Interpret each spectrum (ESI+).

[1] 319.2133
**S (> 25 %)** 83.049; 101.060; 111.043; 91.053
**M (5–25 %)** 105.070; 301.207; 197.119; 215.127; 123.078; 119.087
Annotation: Formula candidates: C17H27N4O2+ (score 0.19, explains 81%). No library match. It comes off at 155 s.

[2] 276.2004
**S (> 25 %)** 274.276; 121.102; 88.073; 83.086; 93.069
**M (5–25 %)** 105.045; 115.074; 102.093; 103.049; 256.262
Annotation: Fragments with one fitting formula: 103.049 C3H7N2O2+, 102.093 C5H12NO+, 83.086 C6H11+. Formula: undetermined. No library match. It comes off at 157 s.

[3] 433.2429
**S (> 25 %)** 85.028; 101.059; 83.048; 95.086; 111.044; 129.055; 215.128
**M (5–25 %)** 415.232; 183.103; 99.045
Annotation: Ion formula probably C21H37O9+. It comes off at 158 s.
Peak formulas, by exact mass: 83.048 C5H7O+; 85.028 C4H5O2+; 95.086 C7H11+; 99.045 C5H7O2+; 101.059 C5H9O2+; 111.044 C6H7O2+; 129.055 C6H9O3+; 183.103 C10H15O3+; 215.128 C11H19O4+; 415.232 C21H35O8+ (loss of H2O)

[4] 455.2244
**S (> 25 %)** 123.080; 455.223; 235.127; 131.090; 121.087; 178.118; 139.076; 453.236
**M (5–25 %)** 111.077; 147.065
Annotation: Formula: undetermined. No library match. It comes off at 160 s.

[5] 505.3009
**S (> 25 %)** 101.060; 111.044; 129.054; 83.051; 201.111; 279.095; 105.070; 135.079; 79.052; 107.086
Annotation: Fragments with one fitting formula: 107.086 C8H11+, 83.051 C5H7O+. Formula: undetermined. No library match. It comes off at 163 s.

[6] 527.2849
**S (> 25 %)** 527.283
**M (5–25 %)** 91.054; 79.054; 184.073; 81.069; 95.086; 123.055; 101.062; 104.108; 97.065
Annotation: Fragments with one fitting formula: 104.108 C5H14NO+, 101.062 C5H9O2+. Possible markers: 104.108 (choline). Formula: undetermined. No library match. It comes off at 164 s.

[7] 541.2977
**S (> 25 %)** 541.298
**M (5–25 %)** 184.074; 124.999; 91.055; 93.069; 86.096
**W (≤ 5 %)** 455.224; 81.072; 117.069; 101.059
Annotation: Ion formula probably C27H46N2O7P+. Another ion of the same compound would help confirm this. It comes off at 166 s.
Peak formulas, by exact mass: 81.072 C6H9+; 86.096 C5H12N+; 91.055 C7H7+; 93.069 C7H9+; 101.059 C5H9O2+; 117.069 C9H9+; 455.224 C23H36O7P+ (loss of C4H10N2); 541.298 C27H46N2O7P+ (precursor)

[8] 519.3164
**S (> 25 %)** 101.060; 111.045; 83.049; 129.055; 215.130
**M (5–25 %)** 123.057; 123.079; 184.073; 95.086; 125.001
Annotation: Formula: undetermined. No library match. It comes off at 167 s.

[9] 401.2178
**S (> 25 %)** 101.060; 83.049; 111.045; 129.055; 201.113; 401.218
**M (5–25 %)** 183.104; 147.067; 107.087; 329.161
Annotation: Likely (AA-BD)2 cylic, O=C1CCCCC(=O)OCCCCOC(=O)CCCCC(=O)OCCCCO1 (C20H32O8, [M+H]+). Likely class: Carboxylic acids and derivatives. It comes off at 168 s.
Peak formulas, by exact mass: 83.049 C5H7O+; 101.060 C5H9O2+; 107.087 C8H11+; 111.045 C6H7O2+; 129.055 C6H9O3+; 147.067 C6H11O4+; 201.113 C10H17O4+; 329.161 C16H25O7+ (loss of C4H8O)
Possible structures for C20H32O8 [M+H]+ (probability): 74% (AA-BD)2 cylic, O=C1CCCCC(=O)OCCCCOC(=O)CCCCC(=O)OCCCCO1; 26% not listed

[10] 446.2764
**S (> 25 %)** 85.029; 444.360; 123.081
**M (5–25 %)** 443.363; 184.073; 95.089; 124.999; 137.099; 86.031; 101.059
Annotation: Fragments with one fitting formula: 85.029 C4H5O2+. Formula: undetermined. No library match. It comes off at 169 s.

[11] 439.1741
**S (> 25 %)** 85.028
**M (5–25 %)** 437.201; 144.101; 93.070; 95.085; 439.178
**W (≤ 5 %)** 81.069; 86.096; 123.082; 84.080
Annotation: [M+K]+ of C20H32O8; best candidate, uncertain: (AA-BD)2 cylic, O=C1CCCCC(=O)OCCCCOC(=O)CCCCC(=O)OCCCCO1. Another ion of the same compound would help confirm this. It comes off at 170 s.
Peak formulas, by exact mass: 81.069 C6H9+; 85.028 C4H5O2+; 93.070 C7H9+; 95.085 C7H11+; 439.178 C20H32KO8+ (precursor)

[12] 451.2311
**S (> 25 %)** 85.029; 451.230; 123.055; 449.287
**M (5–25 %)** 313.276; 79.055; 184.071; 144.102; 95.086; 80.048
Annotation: Fragments with one fitting formula: 79.055 C6H7+. Formula: undetermined. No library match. It comes off at 188 s.

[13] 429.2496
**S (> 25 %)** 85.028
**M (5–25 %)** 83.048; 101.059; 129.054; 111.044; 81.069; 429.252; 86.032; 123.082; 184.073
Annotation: Ion formula probably C22H37O8+. It comes off at 188 s.
Peak formulas, by exact mass: 81.069 C6H9+; 83.048 C5H7O+; 85.028 C4H5O2+; 101.059 C5H9O2+; 111.044 C6H7O2+; 123.082 C8H11O+; 129.054 C6H9O3+; 429.252 C22H37O8+ (precursor)

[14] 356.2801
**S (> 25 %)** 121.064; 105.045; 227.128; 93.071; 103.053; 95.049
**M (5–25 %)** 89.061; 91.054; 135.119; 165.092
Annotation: Ion formula probably C20H38NO4+. It comes off at 194 s.
Peak formulas, by exact mass: 91.054 C7H7+; 93.071 C7H9+; 95.049 C6H7O+; 103.053 C8H7+; 121.064 C8H9O+; 165.092 C10H13O2+ (loss of C10H25NO2); 227.128 C12H19O4+ (loss of C8H19N)

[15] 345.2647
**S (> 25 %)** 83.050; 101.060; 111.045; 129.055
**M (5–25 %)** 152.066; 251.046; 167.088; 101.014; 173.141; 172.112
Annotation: Ion formula probably C19H37O5+. It comes off at 195 s.
Peak formulas, by exact mass: 83.050 C5H7O+; 101.060 C5H9O2+; 111.045 C6H7O2+; 129.055 C6H9O3+

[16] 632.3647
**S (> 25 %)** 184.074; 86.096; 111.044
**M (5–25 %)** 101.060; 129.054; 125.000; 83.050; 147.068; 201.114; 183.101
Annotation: Fragments with one fitting formula: 86.096 C5H12N+. Formula candidates: C37H50N3O6+ (score 0.14, explains 98%). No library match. It comes off at 195 s.

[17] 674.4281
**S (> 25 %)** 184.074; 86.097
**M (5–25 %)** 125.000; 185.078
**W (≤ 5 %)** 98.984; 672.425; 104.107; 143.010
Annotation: Fragments with one fitting formula: 86.097 C5H12N+. Formula candidates: C36H61NNaO9+ (score 0.09, explains 90%). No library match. It comes off at 203 s.

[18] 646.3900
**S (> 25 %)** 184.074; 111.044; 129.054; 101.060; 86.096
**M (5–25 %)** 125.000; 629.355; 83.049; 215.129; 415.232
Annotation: Fragments with one fitting formula: 86.096 C5H12N+. Formula candidates: C34H57NNaO9+ (score 0.09, explains 97%). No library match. It comes off at 204 s.

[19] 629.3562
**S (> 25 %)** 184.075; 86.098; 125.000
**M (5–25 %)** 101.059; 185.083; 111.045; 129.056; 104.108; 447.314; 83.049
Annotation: Fragments with one fitting formula: 104.108 C5H14NO+, 86.098 C5H12N+. Formula: undetermined. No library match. It comes off at 208 s.

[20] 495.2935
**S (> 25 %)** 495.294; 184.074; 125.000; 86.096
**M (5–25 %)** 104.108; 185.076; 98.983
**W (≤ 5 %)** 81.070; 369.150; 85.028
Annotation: Fragments with one fitting formula: 104.108 C5H14NO+, 86.096 C5H12N+. Possible markers: 104.108 (choline). Formula: undetermined. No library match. It comes off at 209 s.

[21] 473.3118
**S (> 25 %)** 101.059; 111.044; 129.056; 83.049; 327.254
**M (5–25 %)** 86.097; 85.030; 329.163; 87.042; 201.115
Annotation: Losses from the precursor: C6H10O4 to 327.254. Fragments with one fitting formula: 86.097 C5H12N+, 85.030 C4H5O2+. Formula: undetermined. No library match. It comes off at 209 s.

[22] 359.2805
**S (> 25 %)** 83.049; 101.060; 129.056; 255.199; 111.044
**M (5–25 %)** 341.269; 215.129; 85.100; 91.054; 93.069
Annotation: Losses from the precursor: H2O to 341.269. Formula candidates: C20H39O5+ (score 0.78, explains 79%); C21H35N4O+ (score 0.20, explains 86%). If right, neutral C20H38O5, [M+H]+. Under C20H39O5+: peaks explained: 341.269 C20H37O4+, 215.129 C11H19O4+, 129.056 C6H9O3+, 111.044 C6H7O2+, 101.060 C5H9O2+, 93.069 C7H9+, 91.054 C7H7+, 85.100 C6H13+, 83.049 C5H7O+. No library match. It comes off at 214 s.

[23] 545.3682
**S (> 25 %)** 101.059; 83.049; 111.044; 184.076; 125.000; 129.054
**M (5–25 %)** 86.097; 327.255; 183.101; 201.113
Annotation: Fragments with one fitting formula: 86.097 C5H12N+. Formula: undetermined. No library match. It comes off at 220 s.

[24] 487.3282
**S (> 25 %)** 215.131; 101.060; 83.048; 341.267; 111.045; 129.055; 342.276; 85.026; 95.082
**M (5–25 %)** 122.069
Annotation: Losses from the precursor: C6H10O4 to 341.267. Formula: undetermined. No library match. It comes off at 222 s.

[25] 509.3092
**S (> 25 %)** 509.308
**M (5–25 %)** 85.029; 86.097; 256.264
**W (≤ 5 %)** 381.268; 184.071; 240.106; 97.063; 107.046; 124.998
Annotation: Fragments with one fitting formula: 86.097 C5H12N+. Formula: undetermined. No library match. It comes off at 223 s.

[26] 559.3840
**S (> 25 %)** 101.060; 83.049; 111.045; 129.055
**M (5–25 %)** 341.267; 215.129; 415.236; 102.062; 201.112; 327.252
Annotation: Ion C30H55O9+, likely [M+H]+ of C30H54O9; structure open. Likely class: Fatty Acyls. It comes off at 233 s.
Peak formulas, by exact mass: 83.049 C5H7O+; 101.060 C5H9O2+; 111.045 C6H7O2+; 129.055 C6H9O3+; 201.112 C10H17O4+; 215.129 C11H19O4+; 327.252 C19H35O4+; 341.267 C20H37O4+; 415.236 C21H35O8+ (loss of C9H20O)

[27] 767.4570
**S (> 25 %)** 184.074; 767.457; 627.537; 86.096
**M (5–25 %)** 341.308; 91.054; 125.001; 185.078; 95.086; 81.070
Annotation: Fragments with one fitting formula: 95.086 C7H11+, 86.096 C5H12N+, 81.070 C6H9+. Formula: undetermined. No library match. It comes off at 241 s.

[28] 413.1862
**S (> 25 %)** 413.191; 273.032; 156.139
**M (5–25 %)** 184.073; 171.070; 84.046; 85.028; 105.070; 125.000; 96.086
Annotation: Fragments with one fitting formula: 84.046 C4H6NO+. Possible markers: 84.046 (glutamate or glutamine fragment). Formula: undetermined. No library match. It comes off at 247 s.

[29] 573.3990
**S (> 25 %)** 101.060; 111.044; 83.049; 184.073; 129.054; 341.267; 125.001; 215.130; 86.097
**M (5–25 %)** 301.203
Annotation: Fragments with one fitting formula: 86.097 C5H12N+. Formula: undetermined. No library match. It comes off at 253 s.

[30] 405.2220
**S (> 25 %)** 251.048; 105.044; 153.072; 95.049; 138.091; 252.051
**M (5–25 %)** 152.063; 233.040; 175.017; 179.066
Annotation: Ion C23H34O4P+, likely [M+H]+ of C23H33O4P; structure open. Much of the strong signal is not assigned to this ion. It comes off at 260 s.

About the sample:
Species: Mus musculus
Mass spectrometer: maXis
Sample: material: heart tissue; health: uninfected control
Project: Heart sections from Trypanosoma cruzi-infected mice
